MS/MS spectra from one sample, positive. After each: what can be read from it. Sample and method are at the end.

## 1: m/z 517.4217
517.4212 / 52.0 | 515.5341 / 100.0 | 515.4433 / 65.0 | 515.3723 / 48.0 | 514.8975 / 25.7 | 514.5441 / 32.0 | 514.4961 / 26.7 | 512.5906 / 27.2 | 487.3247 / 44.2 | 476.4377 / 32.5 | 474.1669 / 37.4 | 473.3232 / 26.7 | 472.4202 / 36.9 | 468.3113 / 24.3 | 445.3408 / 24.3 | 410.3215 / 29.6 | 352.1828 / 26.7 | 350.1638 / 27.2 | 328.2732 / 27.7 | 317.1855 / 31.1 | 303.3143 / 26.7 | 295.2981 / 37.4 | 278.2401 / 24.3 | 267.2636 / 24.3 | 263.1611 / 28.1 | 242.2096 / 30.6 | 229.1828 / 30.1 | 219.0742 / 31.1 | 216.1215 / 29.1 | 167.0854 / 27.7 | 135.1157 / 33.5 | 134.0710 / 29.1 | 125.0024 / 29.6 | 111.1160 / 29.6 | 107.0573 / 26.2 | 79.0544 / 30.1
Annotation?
Fragments with one fitting formula: 134.0710 C7H8N3+, 79.0544 C6H7+. RT 11.3 min.

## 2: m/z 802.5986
802.5946 / 6.7 (C44H85NO9P+ precursor) | 800.5837 / 5.4 | 800.4813 / 4.1 | 784.6833 / 5.2 | 784.5850 / 6.2 (C44H83NO8P+) | 661.6063 / 11.5 | 659.5917 / 4.1 | 658.5903 / 4.5 (C39H81NO4P+) | 636.3910 / 4.2 | 611.3734 / 4.1 | 507.3698 / 4.4 (C30H51O6+) | 505.3793 / 4.4 | 433.1013 / 4.1 | 405.2956 / 4.9 | 323.3503 / 4.7 | 307.2911 / 4.9 | 235.0397 / 4.2 | 196.0770 / 4.4 (C13H10NO+) | 185.0764 / 4.9 | 184.1038 / 7.7 | 184.0726 / 100.0 (C5H15NO4P+) | 163.9576 / 4.1 | 86.0978 / 5.2
What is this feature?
Probably PC 36:2;O, C44H84NO9P, as [M+H]+. Confidence 0.74. RT 12.3 min.

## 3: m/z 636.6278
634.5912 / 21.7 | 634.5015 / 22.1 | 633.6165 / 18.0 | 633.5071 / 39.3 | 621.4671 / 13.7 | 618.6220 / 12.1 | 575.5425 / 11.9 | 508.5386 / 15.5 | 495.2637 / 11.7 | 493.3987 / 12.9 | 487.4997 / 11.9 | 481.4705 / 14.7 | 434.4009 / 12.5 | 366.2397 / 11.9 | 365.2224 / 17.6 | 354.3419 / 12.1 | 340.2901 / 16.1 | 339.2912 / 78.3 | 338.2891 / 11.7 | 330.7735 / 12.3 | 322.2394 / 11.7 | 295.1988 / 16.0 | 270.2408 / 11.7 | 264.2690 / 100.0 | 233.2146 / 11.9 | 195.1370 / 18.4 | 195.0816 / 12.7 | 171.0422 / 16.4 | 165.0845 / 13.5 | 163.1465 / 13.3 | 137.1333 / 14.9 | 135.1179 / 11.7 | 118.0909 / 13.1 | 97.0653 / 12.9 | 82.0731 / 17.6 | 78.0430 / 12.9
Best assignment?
Tentatively the lipid Cer 41:1;O2 (C41H81NO3, [M+H]+). Some main peaks are unassigned, so the spectrum may be mixed. RT 12.4 min.

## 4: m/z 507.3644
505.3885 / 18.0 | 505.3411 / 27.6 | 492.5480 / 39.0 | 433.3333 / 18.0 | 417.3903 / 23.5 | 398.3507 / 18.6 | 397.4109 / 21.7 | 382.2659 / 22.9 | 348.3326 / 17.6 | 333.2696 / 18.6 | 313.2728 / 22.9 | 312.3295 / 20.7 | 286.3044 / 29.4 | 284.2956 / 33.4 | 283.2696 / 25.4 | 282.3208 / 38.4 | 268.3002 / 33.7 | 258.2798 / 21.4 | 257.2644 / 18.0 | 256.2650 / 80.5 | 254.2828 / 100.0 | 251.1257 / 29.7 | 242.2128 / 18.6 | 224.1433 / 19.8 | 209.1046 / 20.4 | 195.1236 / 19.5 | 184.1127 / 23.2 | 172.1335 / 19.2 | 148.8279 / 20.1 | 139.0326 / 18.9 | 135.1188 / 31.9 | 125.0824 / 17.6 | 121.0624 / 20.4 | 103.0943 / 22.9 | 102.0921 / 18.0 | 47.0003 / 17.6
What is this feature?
Fragments with one fitting formula: 172.1335 C9H18NO2+, 125.0824 C5H9N4+, 102.0921 C5H12NO+. RT 9.8 min.

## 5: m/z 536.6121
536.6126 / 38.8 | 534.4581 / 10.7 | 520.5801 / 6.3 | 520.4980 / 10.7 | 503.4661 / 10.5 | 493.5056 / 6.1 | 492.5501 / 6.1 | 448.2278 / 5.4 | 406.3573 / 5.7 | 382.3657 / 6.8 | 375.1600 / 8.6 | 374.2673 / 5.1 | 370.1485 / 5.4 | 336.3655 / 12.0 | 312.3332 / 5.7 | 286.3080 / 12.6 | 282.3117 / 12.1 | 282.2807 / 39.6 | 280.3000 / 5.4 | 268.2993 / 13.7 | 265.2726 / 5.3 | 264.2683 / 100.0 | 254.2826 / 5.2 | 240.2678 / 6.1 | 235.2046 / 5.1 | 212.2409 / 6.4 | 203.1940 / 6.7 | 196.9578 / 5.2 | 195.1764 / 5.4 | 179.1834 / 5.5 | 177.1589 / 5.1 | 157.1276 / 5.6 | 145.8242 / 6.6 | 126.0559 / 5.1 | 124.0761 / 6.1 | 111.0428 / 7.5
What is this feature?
Ion formula probably C37H78N+. RT 12.8 min.

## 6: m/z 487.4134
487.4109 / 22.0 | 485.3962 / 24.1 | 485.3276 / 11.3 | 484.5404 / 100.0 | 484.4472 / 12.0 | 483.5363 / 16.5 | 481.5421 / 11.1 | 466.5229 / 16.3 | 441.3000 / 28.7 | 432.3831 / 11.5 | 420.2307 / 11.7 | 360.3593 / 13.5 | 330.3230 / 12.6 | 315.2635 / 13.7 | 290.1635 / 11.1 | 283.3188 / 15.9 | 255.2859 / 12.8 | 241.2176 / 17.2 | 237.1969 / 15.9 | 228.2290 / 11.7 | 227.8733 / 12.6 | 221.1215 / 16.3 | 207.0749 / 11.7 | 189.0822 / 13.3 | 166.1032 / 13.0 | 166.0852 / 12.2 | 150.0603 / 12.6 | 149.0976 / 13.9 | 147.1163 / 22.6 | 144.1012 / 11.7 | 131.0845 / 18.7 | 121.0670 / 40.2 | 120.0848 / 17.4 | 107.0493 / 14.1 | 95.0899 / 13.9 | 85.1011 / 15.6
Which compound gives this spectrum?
Fragments with one fitting formula: 147.1163 C11H15+, 107.0493 C7H7O+, 85.1011 C6H13+. RT 11.0 min.

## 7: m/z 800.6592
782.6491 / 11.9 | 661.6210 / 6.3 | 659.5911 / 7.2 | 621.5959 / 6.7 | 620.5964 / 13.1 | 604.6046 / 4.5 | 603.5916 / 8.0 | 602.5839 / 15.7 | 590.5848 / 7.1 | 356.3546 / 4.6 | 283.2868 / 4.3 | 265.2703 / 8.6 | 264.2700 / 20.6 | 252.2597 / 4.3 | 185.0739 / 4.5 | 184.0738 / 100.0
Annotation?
Precursor loses H2O to 782.6491, C6H12O6 to 620.5964. RT 10.6 min.

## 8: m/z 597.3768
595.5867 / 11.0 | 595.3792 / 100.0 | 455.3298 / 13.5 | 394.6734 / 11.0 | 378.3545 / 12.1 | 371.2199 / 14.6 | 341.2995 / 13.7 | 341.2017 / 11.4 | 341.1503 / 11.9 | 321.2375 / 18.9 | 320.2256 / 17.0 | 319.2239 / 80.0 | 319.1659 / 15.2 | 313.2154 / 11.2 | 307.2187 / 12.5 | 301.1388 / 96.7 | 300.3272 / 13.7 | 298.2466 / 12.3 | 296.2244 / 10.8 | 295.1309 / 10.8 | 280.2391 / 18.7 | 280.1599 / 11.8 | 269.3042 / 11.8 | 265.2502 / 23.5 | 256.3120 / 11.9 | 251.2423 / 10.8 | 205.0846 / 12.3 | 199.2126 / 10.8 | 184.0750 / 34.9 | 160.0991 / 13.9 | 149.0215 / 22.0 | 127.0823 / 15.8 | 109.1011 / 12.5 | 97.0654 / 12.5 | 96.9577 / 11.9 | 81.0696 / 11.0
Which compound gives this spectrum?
Fragments with one fitting formula: 109.1011 C8H13+, 97.0654 C6H9O+, 81.0696 C6H9+. RT 7.6 min.

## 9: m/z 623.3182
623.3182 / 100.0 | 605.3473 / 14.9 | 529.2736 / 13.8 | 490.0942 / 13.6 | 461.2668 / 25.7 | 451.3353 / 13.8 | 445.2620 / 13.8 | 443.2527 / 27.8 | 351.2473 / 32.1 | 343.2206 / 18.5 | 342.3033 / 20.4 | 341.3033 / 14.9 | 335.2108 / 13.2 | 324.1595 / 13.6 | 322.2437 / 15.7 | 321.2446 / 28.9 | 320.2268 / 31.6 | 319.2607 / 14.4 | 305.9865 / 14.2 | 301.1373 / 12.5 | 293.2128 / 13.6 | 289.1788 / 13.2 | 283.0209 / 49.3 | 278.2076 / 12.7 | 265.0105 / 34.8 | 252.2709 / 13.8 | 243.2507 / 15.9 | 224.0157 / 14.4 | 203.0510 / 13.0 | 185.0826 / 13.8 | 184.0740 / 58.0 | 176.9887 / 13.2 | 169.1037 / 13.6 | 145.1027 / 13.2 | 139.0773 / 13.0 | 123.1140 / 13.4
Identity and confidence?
Precursor loses C6H10O5 to 461.2668. RT 7.3 min.

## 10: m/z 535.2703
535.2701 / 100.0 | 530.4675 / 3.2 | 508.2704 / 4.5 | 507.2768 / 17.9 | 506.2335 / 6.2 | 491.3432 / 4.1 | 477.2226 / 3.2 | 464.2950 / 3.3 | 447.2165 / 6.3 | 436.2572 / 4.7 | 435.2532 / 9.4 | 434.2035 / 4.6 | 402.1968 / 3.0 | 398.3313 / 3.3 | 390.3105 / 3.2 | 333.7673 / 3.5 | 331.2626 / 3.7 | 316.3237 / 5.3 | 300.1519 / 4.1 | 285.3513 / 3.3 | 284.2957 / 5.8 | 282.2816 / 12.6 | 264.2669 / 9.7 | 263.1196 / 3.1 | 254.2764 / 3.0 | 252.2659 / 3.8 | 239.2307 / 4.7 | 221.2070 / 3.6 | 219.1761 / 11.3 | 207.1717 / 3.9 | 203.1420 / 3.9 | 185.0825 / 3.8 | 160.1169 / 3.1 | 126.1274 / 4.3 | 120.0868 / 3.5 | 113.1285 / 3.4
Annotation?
Precursor loses CO to 507.2768. Fragments with one fitting formula: 126.1274 C8H16N+. RT 9.2 min.

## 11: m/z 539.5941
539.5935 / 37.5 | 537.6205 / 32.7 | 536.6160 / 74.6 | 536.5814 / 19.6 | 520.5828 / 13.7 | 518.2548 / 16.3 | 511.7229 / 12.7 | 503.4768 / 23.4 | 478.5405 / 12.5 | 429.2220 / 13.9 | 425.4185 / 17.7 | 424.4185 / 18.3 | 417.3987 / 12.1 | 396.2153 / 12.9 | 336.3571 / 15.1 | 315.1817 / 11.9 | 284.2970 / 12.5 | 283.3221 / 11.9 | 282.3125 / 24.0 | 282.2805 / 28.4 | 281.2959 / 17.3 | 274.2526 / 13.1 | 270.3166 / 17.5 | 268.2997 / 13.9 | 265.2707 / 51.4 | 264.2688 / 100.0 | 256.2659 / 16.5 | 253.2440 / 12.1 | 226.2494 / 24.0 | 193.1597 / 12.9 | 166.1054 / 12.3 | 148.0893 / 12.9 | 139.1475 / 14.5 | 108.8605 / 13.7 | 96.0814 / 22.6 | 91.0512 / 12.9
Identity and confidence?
Fragments with one fitting formula: 139.1475 C10H19+, 96.0814 C6H10N+. RT 12.8 min.

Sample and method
Species named by the depositors: Homo sapiens
Acquired on: maXis
Food sample: FF5
Material: fermented food
Study: CF Sputum vs. Food
